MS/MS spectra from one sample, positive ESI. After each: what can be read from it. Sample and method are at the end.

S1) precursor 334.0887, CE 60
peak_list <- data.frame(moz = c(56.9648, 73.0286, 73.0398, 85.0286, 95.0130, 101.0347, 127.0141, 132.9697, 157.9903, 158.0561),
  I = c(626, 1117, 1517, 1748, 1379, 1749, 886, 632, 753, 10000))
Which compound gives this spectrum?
Best ion formula, uncertain: C11H16N3O9+. (p = 0.57).
Peak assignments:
73.0286 = C3H5O2+
73.0398 = C2H5N2O+
85.0286 = C4H5O2+
95.0130 = C5H3O2+
101.0347 = C3H5N2O2+
127.0141 = C4H3N2O3+
158.0561 = C5H8N3O3+

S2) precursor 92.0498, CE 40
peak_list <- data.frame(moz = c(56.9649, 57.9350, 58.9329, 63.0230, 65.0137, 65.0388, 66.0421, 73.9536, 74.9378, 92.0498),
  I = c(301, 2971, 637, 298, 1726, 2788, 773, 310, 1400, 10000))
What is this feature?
Ion formula C6H6N+; adduct and structure open. May be an in-source fragment.

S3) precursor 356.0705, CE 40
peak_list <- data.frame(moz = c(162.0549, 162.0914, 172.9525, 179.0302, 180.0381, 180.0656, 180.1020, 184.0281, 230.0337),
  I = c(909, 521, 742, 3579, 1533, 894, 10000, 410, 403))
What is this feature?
Best ion formula, uncertain: C11H15N3NaO9+. Another ion of the same compound would help confirm this. (p = 0.73).
Peak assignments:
162.0549 = C9H8NO2+
162.0914 = C10H12NO+
179.0302 = C4H7N2O6+
180.0381 = C5H7N3NaO3+
180.0656 = C9H10NO3+
180.1020 = C10H14NO2+

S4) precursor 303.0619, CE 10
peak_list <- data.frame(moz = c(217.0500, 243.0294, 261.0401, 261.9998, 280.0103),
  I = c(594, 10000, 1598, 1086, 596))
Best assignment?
Tentative formulas, best first: C14H11N2O6+ (64% of fragment height). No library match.

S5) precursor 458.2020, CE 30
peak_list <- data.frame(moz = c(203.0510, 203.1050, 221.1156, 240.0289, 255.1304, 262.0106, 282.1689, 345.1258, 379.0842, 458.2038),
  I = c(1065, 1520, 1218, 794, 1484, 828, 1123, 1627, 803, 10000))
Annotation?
Losses from the precursor: C6H8O6 to 282.1689. Formula: undetermined. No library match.

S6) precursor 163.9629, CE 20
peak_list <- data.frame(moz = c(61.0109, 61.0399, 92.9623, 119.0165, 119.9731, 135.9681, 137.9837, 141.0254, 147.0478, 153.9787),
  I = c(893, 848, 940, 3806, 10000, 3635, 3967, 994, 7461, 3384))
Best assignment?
Losses from the precursor: CO to 135.9681, CO2 to 119.9731. Formula: undetermined. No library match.

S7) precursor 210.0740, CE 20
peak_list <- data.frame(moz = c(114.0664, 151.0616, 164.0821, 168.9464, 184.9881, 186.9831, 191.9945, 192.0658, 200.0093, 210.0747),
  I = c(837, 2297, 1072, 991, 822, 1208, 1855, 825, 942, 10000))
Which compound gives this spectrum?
Fragments with one fitting formula: 151.0616 C6H7N4O+, 114.0664 C4H8N3O+. Formula: undetermined. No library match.

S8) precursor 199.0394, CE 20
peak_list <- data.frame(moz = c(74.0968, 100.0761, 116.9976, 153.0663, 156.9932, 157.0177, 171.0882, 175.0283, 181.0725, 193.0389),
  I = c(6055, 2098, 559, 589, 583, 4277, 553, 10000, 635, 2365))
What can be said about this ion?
Formula: undetermined. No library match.

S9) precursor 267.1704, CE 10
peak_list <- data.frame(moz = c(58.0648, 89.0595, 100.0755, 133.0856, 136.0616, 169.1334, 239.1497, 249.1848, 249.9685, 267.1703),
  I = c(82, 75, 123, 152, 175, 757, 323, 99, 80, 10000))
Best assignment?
Fragments with one fitting formula: 169.1334 C9H17N2O+, 100.0755 C5H10NO+, 89.0595 C4H9O2+, 58.0648 C3H8N+. Formula: undetermined. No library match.

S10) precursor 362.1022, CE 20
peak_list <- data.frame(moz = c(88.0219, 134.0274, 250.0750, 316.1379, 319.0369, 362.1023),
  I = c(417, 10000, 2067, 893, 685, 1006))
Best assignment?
Tentative formulas, best first: C13H20N3O7S+ (71% of fragment height). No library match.

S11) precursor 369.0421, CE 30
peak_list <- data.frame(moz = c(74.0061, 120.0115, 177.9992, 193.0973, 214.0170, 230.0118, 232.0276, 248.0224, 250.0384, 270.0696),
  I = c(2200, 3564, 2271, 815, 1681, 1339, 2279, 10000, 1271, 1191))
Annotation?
C11H17N2O8S2+; most likely C11H16N2O8S2 as [M+H]+. No structure assigned. Class: Carboxylic acids and derivatives. (p = 0.85).
Peak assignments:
74.0061 = C2H4NS+
120.0115 = C3H6NO2S+
193.0973 = C10H13N2O2+
214.0170 = C8H8NO4S+
230.0118 = C8H8NO5S+
232.0276 = C8H10NO5S+
248.0224 = C8H10NO6S+
250.0384 = C8H12NO6S+

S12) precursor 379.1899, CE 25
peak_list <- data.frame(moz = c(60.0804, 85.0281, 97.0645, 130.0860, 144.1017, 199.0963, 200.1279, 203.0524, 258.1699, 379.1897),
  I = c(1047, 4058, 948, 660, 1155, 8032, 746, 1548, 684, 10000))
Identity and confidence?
Fragments with one fitting formula: 144.1017 C7H14NO2+, 130.0860 C6H12NO2+, 97.0645 C6H9O+, 85.0281 C4H5O2+, 60.0804 C3H10N+. Tentative formulas, best first: C16H31N2O6S+ (80% of fragment height). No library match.

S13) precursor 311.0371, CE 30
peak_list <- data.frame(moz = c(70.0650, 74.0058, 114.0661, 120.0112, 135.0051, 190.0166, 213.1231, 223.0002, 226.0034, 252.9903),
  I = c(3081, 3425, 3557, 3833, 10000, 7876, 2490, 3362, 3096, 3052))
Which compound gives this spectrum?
Best ion formula, uncertain: C9H15N2O6S2+. This scan alone may not settle the call. (p = 0.80).
Peak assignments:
70.0650 = C4H8N+
74.0058 = C2H4NS+
120.0112 = C3H6NO2S+
135.0051 = C3H7N2S2+
190.0166 = C6H8NO4S+
Chance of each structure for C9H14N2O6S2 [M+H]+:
CC(=O)C(=O)C(N)(CSSCC(N)C(=O)O)C(=O)O 0.09
CC(=O)C(=O)C(SSCC(N)C(=O)O)C(N)C(=O)O 0.06
not listed 0.85

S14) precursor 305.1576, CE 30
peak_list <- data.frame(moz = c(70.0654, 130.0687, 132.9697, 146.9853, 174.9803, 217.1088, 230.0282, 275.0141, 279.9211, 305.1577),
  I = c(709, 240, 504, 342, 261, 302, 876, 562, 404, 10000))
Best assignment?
Fragments with one fitting formula: 70.0654 C4H8N+. Formula: undetermined. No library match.

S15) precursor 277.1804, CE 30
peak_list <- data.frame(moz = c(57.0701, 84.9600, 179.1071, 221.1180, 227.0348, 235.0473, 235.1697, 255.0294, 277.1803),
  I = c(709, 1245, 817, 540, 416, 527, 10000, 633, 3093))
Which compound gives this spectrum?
Losses from the precursor: C2H2O to 235.1697. Tentative formulas, best first: C17H25O3+ (48% of fragment height). Under C17H25O3+: main product ions: 235.1697 C15H23O2+, 221.1180 C13H17O3+, 179.1071 C11H15O2+, 57.0701 C4H9+. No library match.

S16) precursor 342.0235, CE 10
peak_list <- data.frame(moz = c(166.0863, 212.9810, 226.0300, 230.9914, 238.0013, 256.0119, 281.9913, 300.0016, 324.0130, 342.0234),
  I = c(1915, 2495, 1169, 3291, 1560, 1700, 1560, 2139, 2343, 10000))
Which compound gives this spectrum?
Losses from the precursor: H2O to 324.0130, C5H7NO3 to 212.9810. Formula: undetermined. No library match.

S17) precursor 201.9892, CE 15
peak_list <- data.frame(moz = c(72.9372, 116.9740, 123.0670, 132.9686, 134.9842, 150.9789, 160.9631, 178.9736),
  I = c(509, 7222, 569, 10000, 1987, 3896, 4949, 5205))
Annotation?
Reads as inorganic or metal-containing ion. (p = 0.80).

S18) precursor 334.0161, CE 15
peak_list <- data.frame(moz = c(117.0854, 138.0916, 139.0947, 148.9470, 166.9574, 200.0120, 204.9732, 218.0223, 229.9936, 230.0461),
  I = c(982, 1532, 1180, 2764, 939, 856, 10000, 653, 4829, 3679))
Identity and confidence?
Losses from the precursor: C5H7NO3 to 204.9732. Formula: undetermined. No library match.

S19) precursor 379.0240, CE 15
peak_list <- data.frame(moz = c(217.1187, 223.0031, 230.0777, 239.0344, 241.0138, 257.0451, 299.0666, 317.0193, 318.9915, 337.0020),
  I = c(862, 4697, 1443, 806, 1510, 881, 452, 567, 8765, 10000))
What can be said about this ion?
Best ion formula, uncertain: C10H16N2NaO8S2+. Another ion of the same compound would help confirm this. (p = 0.70).
Peak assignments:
318.9915 = C9H12NaO7S2+ loss of CH4N2O
337.0020 = C9H14NaO8S2+ loss of CH2N2

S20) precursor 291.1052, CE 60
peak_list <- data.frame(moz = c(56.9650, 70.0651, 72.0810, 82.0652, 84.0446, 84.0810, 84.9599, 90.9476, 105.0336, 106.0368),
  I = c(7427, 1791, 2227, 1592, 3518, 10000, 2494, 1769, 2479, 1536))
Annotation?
Fragments with one fitting formula: 84.0810 C5H10N+, 84.0446 C4H6NO+, 82.0652 C5H8N+, 72.0810 C4H10N+, 70.0651 C4H8N+. Formula: undetermined. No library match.

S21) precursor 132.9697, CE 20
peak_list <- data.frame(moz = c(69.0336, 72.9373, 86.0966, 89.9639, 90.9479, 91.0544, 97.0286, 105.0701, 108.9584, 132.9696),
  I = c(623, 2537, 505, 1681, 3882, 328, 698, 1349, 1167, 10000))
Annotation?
Likely iron adduct ion: FeCH5N2O2+. (p = 0.97).

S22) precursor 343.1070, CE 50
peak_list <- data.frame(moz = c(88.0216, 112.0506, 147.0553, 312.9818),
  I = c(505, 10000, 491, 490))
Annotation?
[M+H]+ of C13H18N4O5S; a weak lead is Nc1ccn(C2OC(CSCCC(N)C(=O)O)=CC2O)c(=O)n1 or something close to it. (p = 0.50).
Peak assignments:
88.0216 = C3H6NS+
112.0506 = C4H6N3O+
147.0553 = C8H7N2O+
Chance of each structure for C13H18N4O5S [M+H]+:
Nc1ccn(C2OC(CSCCC(N)C(=O)O)=CC2O)c(=O)n1 0.44
not listed 0.56

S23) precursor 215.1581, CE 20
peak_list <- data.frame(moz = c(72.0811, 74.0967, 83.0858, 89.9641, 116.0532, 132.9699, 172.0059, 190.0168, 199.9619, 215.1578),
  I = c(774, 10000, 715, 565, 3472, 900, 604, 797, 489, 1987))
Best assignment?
Tentatively 3-cyclohexyl-1,1-diethylthiourea, CCN(CC)C(=S)NC1CCCCC1 (C11H22N2S, [M+H]+). The call may need more than this one scan. (p = 0.51).
Peak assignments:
72.0811 = C4H10N+
74.0967 = C4H12N+
83.0858 = C6H11+
116.0532 = C5H10NS+ loss of C6H13N
215.1578 = C11H23N2S+ (precursor)
Chance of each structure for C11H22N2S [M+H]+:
3-cyclohexyl-1,1-diethylthiourea, CCN(CC)C(=S)NC1CCCCC1 0.51
not listed 0.49

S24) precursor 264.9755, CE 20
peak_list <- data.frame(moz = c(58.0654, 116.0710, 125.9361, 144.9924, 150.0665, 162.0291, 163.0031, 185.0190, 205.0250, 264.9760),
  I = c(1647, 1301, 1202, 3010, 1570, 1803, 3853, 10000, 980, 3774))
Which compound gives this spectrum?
Losses from the precursor: SO3 to 185.0190. Fragments with one fitting formula: 58.0654 C3H8N+. Formula: undetermined. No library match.

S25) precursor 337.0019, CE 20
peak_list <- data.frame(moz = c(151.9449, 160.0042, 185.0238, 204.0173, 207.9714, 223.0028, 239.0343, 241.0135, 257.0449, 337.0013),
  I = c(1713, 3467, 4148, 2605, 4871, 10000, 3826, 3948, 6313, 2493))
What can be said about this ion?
C14H9O8S+; most likely C14H8O8S as [M+H]+. No structure assigned. (p = 0.78).
Peak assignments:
257.0449 = C14H9O5+ loss of SO3
337.0013 = C14H9O8S+ (precursor)

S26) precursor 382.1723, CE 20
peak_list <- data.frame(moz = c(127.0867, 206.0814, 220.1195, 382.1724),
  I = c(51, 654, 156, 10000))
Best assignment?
[M+H]+ of C16H23N5O6; a weak lead is Zeatin-o-glucoside, CC(=CCNc1ncnc2nc[nH]c12)COC1OC(CO)C(O)C(O)C1O or something close to it. This scan alone may not settle the call. (p = 0.70).
Peak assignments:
127.0867 = C6H11N2O+
206.0814 = C11H12NO3+
220.1195 = C10H14N5O+
382.1724 = C16H24N5O6+ (precursor)
Chance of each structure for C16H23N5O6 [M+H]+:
Zeatin-o-glucoside, CC(=CCNc1ncnc2nc[nH]c12)COC1OC(CO)C(O)C(O)C1O 0.70
zeatin-7-N-glucoside, CC(=CCNc1ncnc2ncn(C3OC(CO)C(O)C(O)C3O)c12)CO 0.05
not listed 0.25

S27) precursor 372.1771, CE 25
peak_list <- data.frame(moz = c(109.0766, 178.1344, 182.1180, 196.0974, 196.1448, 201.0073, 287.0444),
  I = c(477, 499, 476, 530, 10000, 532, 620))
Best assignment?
Losses from the precursor: C6H8O6 to 196.1448. Tentative formulas, best first: C16H26N3O7+ (58% of fragment height). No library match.

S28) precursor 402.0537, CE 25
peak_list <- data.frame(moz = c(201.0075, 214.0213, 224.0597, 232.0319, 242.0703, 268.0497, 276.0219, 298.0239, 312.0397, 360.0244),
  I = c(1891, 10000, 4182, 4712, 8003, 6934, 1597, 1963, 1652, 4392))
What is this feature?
Likely calcium adduct ion: CaC14H20NO8S+. (p = 0.62).

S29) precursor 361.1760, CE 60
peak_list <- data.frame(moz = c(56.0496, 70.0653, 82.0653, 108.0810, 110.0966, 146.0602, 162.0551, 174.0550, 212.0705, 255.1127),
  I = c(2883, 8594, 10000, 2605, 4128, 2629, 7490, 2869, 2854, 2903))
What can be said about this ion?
Best ion formula, uncertain: C19H25N2O5+. (p = 0.56).
Peak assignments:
56.0496 = C3H6N+
70.0653 = C4H8N+
82.0653 = C5H8N+
108.0810 = C7H10N+
110.0966 = C7H12N+
146.0602 = C9H8NO+
162.0551 = C9H8NO2+
174.0550 = C10H8NO2+
212.0705 = C13H10NO2+
255.1127 = C15H15N2O2+

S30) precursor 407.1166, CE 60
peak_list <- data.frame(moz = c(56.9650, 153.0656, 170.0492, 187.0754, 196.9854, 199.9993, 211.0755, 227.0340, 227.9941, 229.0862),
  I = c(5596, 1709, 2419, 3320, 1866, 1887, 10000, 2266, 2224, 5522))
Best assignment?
Ion formula C14H24NaO12+; adduct and structure open. This scan alone may not settle the call. Some main peaks are unassigned, so the spectrum may be mixed.

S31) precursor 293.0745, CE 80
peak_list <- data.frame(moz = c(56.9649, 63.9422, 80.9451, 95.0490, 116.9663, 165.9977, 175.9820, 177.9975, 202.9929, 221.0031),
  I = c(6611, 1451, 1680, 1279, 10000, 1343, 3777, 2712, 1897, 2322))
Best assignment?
Fragments with one fitting formula: 95.0490 C6H7O+. Formula: undetermined. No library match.

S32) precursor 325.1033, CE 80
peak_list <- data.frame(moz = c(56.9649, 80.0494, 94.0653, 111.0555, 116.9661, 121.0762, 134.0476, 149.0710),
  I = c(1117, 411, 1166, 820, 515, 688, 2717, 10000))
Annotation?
C14H17N2O7+; most likely C14H16N2O7 as [M+H]+. No structure assigned. (p = 0.81).
Peak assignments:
80.0494 = C5H6N+
94.0653 = C6H8N+
111.0555 = C5H7N2O+
121.0762 = C7H9N2+
134.0476 = C7H6N2O+•
149.0710 = C8H9N2O+

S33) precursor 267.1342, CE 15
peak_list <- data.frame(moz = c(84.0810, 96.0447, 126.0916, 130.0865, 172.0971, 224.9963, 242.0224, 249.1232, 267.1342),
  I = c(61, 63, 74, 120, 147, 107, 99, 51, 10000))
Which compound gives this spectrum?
C13H19N2O4+; most likely C13H18N2O4 as [M+H]+. No structure assigned. Class: Carboxylic acids and derivatives. (p = 0.73).
Peak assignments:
84.0810 = C5H10N+
96.0447 = C5H6NO+
126.0916 = C7H12NO+
130.0865 = C6H12NO2+
172.0971 = C8H14NO3+ loss of C5H5NO
249.1232 = C13H17N2O3+ loss of H2O
267.1342 = C13H19N2O4+ (precursor)

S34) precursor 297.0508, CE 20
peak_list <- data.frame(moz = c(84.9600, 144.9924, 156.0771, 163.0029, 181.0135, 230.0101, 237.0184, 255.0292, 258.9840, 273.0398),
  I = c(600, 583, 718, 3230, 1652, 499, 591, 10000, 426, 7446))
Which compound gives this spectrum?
Reads as inorganic or metal-containing ion. This scan alone may not settle the call. (p = 0.78).

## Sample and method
Species named by the depositors: Homo sapiens
Study: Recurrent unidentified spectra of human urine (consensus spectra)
